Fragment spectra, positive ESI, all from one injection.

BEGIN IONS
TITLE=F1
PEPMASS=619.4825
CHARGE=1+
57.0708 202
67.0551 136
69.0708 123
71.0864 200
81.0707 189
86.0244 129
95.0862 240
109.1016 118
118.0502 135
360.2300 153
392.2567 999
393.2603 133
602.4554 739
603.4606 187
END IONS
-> Low-mass fragments fit 118.0502 C4H8NO3+, 109.1016 C8H13+, 95.0862 C7H11+, 86.0244 C3H4NO2+, 81.0707 C6H9+, 71.0864 C5H11+, 69.0708 C5H9+, 67.0551 C5H7+, 57.0708 C4H9+. Candidate ion formulas, none certain: C35H63N4O5+ (96% of fragment height). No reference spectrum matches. It comes off at 10.0 min.

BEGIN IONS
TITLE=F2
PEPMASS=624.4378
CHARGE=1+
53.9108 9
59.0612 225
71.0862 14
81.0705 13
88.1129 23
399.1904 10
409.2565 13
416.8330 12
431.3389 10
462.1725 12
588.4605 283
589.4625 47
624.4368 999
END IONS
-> Low-mass fragments fit 88.1129 C5H14N+, 59.0612 C2H7N2+. Formula: undetermined. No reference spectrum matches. It comes off at 10.0 min.

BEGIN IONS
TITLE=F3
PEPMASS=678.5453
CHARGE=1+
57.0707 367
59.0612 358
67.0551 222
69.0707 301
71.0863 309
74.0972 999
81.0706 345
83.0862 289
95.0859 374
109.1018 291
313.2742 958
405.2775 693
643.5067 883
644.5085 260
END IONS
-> Low-mass fragments fit 109.1018 C8H13+, 95.0859 C7H11+, 83.0862 C6H11+, 81.0706 C6H9+, 74.0972 C4H12N+, 71.0863 C5H11+, 69.0707 C5H9+, 67.0551 C5H7+, 59.0612 C2H7N2+, 57.0707 C4H9+. Formula: undetermined. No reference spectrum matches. It comes off at 10.0 min.

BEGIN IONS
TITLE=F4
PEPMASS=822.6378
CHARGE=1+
60.0817 34
86.0971 191 C5H12N+
125.0002 100 C2H6O4P+
146.9816 21
184.0736 999 C5H15NO4P+
185.0773 28
822.6368 129 precursor
END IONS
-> Probably PC O-40:5, C48H88NO7P, as [M+H]+. It comes off at 10.1 min.

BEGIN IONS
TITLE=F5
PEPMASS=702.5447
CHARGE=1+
59.0612 468
67.0550 156 C5H7+
69.0706 184 C5H9+
71.0864 112 C5H11+
81.0707 207 C6H9+
83.0863 158 C6H11+
95.0864 203 C7H11+
97.1018 179 C7H13+
109.1015 114 C8H13+
121.1018 115 C9H13+
266.2859 127 C18H36N+
313.2734 142 C19H37O3+
339.2895 999 C21H39O3+
364.2612 389 C18H39NO4P+
END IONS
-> Probably PE O-34:2, C39H76NO7P, as [M+H]+. It comes off at 10.2 min.

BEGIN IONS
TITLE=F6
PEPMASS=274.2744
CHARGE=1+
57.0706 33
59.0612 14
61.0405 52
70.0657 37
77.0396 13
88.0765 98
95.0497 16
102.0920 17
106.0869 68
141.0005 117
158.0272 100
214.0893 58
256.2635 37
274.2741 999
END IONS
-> Composition C16H36NO2+; not identified further. It comes off at 10.2 min.

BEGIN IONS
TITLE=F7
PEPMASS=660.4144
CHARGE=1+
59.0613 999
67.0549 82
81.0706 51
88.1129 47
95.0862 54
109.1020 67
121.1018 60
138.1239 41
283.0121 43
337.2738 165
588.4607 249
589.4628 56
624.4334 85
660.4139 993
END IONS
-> Low-mass fragments fit 121.1018 C9H13+, 109.1020 C8H13+, 95.0862 C7H11+, 81.0706 C6H9+, 67.0549 C5H7+, 59.0613 C2H7N2+. Formula: undetermined. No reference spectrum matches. It comes off at 10.2 min.

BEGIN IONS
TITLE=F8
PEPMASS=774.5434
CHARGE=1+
59.0611 20
60.0817 29
86.0971 162 C5H12N+
87.1002 25
120.9664 47
125.0002 119
164.0085 44 C2H8NNaO4P+
184.0735 999
185.0770 154
186.0774 30
774.5367 69 precursor
END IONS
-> Best ion formula, uncertain: C43H78NNaO7P+. This ion alone may not settle the call. It comes off at 10.2 min.

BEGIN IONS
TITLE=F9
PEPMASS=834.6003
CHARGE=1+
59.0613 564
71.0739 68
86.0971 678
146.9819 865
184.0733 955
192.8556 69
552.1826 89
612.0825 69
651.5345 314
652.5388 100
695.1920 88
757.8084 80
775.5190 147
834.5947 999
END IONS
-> Low-mass fragments fit 86.0971 C5H12N+, 59.0613 C2H7N2+. Formula: undetermined. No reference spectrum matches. It comes off at 10.2 min.

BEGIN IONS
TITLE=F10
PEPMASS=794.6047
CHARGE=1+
57.0343 109 C3H5O+
57.0707 316 C4H9+
59.0613 404
71.0863 397 C5H11+
85.1019 211 C6H13+
86.0971 631 C5H12N+
88.1126 86 C5H14N+
132.1387 87 C7H18NO+
146.9820 566
184.0732 280 C5H15NO4P+
337.2751 129 C21H37O3+
611.5353 80
735.5291 320
794.6041 999 precursor
END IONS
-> C46H85NO7P+; most likely C46H84NO7P as [M+H]+. No structure assigned. This scan alone may not settle the call. It comes off at 10.3 min.

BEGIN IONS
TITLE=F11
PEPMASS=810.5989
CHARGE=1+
59.0613 231
71.0863 39
81.0707 42 C6H9+
83.0864 36
86.0971 385 C5H12N+
95.0862 48 C7H11+
125.0001 86 C2H6O4P+
146.9819 427
184.0736 999 C5H15NO4P+
605.5527 40 C39H73O4+
626.5768 38
627.5265 66
751.5253 79 C43H76O8P+ loss of C3H9N
810.5997 375 precursor
END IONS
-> C46H85NO8P+; most likely C46H84NO8P as [M+H]+. No structure assigned. It comes off at 10.3 min.

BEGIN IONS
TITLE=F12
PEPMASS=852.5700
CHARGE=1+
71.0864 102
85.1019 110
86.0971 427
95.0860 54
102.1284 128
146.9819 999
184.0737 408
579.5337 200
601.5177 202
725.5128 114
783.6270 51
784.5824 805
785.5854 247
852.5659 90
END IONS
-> Low-mass fragments fit 102.1284 C6H16N+, 95.0860 C7H11+, 86.0971 C5H12N+, 85.1019 C6H13+, 71.0864 C5H11+. Formula: undetermined. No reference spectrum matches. It comes off at 10.3 min.

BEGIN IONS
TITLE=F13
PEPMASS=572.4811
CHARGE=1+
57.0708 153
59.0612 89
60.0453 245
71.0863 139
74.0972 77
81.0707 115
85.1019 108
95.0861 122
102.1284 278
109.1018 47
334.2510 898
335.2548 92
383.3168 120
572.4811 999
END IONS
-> Low-mass fragments fit 109.1018 C8H13+, 102.1284 C6H16N+, 95.0861 C7H11+, 85.1019 C6H13+, 81.0707 C6H9+, 74.0972 C4H12N+, 71.0863 C5H11+, 60.0453 C2H6NO+, 59.0612 C2H7N2+, 57.0708 C4H9+. Candidate ion formulas, none certain: C33H67NO4P+ (91% of fragment height). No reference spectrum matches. It comes off at 10.3 min.

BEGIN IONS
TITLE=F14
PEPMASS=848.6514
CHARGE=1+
59.0613 21
60.0816 28
86.0971 161 C5H12N+
125.0002 77 C2H6O4P+
146.9822 23
184.0736 999 C5H15NO4P+
185.0771 115
186.0783 26
598.5541 49
781.6198 80
789.6198 161 C48H86O6P+ loss of C2H5NO
790.6242 81
848.6533 38 precursor
END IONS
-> C50H91NO7P+; most likely C50H90NO7P as [M+H]+. No structure assigned. It comes off at 10.3 min.

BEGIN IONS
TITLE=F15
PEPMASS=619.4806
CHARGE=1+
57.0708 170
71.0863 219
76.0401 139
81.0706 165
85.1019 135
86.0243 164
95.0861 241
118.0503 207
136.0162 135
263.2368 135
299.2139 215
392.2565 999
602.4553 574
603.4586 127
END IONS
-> Neutral losses: NH3 to 602.4553. Candidate ion formulas, none certain: C35H63N4O5+ (92% of fragment height). Assuming C35H63N4O5+: assigned ions: 602.4553 C35H60N3O5+, 392.2565 C21H34N3O4+, 299.2139 C19H27N2O+, 118.0503 C4H8NO3+, 95.0861 C7H11+, 86.0243 C3H4NO2+, 85.1019 C6H13+, 81.0706 C6H9+, 76.0401 C2H6NO2+, 71.0863 C5H11+, 57.0708 C4H9+. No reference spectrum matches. It comes off at 10.4 min.

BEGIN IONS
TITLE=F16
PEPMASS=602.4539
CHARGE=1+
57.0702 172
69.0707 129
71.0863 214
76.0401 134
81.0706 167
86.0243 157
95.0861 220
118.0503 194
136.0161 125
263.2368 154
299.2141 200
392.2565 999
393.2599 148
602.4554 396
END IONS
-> Candidate ion formulas, none certain: C33H65NO6P+ (95% of fragment height). Assuming C33H65NO6P+: peaks explained: 392.2565 C19H39NO5P+, 263.2368 C18H31O+, 136.0161 C3H7NO3P+, 118.0503 C4H8NO3+, 95.0861 C7H11+, 86.0243 C3H4NO2+, 81.0706 C6H9+, 76.0401 C2H6NO2+, 71.0863 C5H11+, 69.0707 C5H9+, 57.0702 C4H9+. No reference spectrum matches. It comes off at 10.4 min.

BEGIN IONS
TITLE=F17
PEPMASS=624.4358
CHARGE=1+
59.0611 48
67.0550 30 C5H7+
76.0400 27 C2H6NO2+
81.0705 38 C6H9+
95.0863 35 C7H11+
109.1016 32 C8H13+
118.0506 37 C4H8NO3+
263.2369 46
281.2481 29
399.3626 36 C26H48NaO+
403.3129 31
588.4599 174 C34H63NNaO5+ loss of HCl
589.4626 41
624.4367 999 precursor
END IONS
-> Best ion formula, uncertain: C34H64ClNNaO5+. It comes off at 10.4 min.

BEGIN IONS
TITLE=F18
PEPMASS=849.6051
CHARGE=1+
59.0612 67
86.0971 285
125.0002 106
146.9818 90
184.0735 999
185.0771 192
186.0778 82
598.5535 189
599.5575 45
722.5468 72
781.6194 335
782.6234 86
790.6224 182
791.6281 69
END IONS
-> Low-mass fragments fit 86.0971 C5H12N+, 59.0612 C2H7N2+. Formula: undetermined. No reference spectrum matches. It comes off at 10.4 min.

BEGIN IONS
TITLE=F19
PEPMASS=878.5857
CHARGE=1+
69.0708 48 C5H9+
71.0864 48 C5H11+
81.0706 60 C6H9+
86.0971 342 C5H12N+
95.0861 73 C7H11+
146.9819 797 C2H5NaO4P+
184.0736 113
605.5499 98
627.5335 217
628.5355 69
751.5272 97
810.5979 999
811.6019 309
878.5933 90 precursor
END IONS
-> Best ion formula, uncertain: C47H86NNaO10P+. This ion alone may not settle the call. It comes off at 10.4 min.

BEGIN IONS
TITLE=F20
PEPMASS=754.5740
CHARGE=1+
57.0343 140 C3H5O+
57.0708 413 C4H9+
71.0863 521 C5H11+
75.0447 38
81.0708 41 C6H9+
85.1019 320 C6H13+
93.0706 34
95.0863 36
105.0705 39
109.1016 35
369.3523 66 C27H45+
613.5557 999 C41H73O3+ loss of C2H8NO4P
614.5594 287
754.5692 38 precursor
END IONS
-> Best ion formula, uncertain: C43H81NO7P+. It comes off at 10.4 min.

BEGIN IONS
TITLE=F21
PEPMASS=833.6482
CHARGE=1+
59.0613 68 C2H7N2+
67.0550 29
69.0705 21
71.0738 84
81.0706 23
86.0971 599 C5H12N+
146.9819 472 C2H5NaO4P+
184.0733 137
610.5965 47 C42H76NO+
650.5848 817
651.5883 206
774.5772 316 C44H82NNaO6P+ loss of C3H9N
775.5795 83
833.6512 999 precursor
END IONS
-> Composition C47H91N2NaO6P+; not identified further. It comes off at 10.4 min.

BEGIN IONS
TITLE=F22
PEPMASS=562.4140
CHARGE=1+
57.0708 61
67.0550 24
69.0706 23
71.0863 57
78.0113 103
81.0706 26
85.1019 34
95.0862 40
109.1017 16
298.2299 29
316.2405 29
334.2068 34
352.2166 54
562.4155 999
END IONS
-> Low-mass fragments fit 109.1017 C8H13+, 95.0862 C7H11+, 85.1019 C6H13+, 81.0706 C6H9+, 71.0863 C5H11+, 69.0706 C5H9+, 67.0550 C5H7+, 57.0708 C4H9+. Formula: undetermined. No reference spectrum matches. It comes off at 10.4 min.

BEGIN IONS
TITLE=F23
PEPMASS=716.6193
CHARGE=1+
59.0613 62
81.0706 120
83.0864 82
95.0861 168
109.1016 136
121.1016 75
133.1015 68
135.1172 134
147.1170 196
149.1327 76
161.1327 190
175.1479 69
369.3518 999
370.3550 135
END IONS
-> Candidate ion formulas, none certain: C45H82NO5+ (91% of fragment height). The first would be C45H78O5 as [M+NH4]+. Assuming C45H82NO5+: assigned ions: 369.3518 C27H45+, 175.1479 C13H19+, 161.1327 C12H17+, 149.1327 C11H17+, 147.1170 C11H15+, 135.1172 C10H15+, 133.1015 C10H13+, 121.1016 C9H13+, 109.1016 C8H13+, 95.0861 C7H11+, 83.0864 C6H11+, 81.0706 C6H9+. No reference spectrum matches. It comes off at 10.5 min.

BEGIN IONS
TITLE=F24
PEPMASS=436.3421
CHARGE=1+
57.0708 79 C4H9+
71.0863 187 C5H11+
88.1126 41
113.1329 29
149.0235 999 C8H5O3+
150.0267 51
167.0341 161 C8H7O4+
279.1589 52 C16H23O4+ loss of C10H23N
END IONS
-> C26H46NO4+; most likely C26H42O4 as [M+NH4]+. No structure assigned. It comes off at 10.5 min.
Chance of each structure for C26H42O4 [M+NH4]+: Dinonyl phthalate, CCCCCCCCCOC(=O)c1ccccc1C(=O)OCCCCCCCCC 0.11 | Octyl decyl phthalate, CCCCCCCCCCOC(=O)c1ccccc1C(=O)OCCCCCCCC 0.05 | 1-O-heptyl 2-O-undecyl benzene-1,2-dicarboxylate, CCCCCCCCCCCOC(=O)c1ccccc1C(=O)OCCCCCCC 0.04 | bis(2-ethylheptyl) benzene-1,2-dicarboxylate, CCCCCC(CC)COC(=O)c1ccccc1C(=O)OCC(CC)CCCCC 0.03 | not listed 0.77

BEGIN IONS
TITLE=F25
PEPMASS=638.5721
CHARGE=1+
59.0612 562
67.0550 591 C5H7+
69.0707 609 C5H9+
81.0706 711 C6H9+
83.0863 517 C6H11+
88.1127 550
95.0860 915 C7H11+
310.3107 657 C20H40NO+
311.3148 631
337.2740 575 C21H37O3+
338.2768 697
339.2882 714
340.2936 999
602.5240 893
END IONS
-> Composition C39H76NO5+; not identified further. It comes off at 10.6 min.

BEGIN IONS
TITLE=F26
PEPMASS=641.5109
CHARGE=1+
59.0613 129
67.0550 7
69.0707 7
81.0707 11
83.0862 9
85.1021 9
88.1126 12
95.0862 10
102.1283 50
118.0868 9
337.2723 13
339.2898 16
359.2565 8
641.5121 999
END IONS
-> Best ion formula, uncertain: C39H70NaO5+. It comes off at 10.6 min.

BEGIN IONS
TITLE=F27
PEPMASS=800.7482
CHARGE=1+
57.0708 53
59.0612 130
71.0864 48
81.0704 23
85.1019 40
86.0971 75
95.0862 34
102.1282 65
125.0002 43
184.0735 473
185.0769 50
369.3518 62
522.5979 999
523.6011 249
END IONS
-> Low-mass fragments fit 102.1282 C6H16N+, 86.0971 C5H12N+, 59.0612 C2H7N2+, 57.0708 C4H9+. Formula: undetermined. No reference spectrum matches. It comes off at 10.6 min.

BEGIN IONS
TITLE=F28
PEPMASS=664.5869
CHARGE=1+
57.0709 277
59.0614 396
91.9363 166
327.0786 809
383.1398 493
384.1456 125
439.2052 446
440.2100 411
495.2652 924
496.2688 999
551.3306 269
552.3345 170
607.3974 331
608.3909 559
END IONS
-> Best ion formula, uncertain: C41H78NO5+. This spectrum alone may not be enough to confirm it. Some main peaks are unassigned, so the spectrum may be mixed. It comes off at 10.6 min.

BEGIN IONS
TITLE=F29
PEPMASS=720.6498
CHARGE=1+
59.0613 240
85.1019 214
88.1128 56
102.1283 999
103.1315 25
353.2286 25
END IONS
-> Low-mass fragments fit 102.1283 C6H16N+, 88.1128 C5H14N+, 85.1019 C6H13+, 59.0613 C2H7N2+. Formula: undetermined. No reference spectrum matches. It comes off at 10.6 min.

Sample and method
Run type: pooled QC
Study: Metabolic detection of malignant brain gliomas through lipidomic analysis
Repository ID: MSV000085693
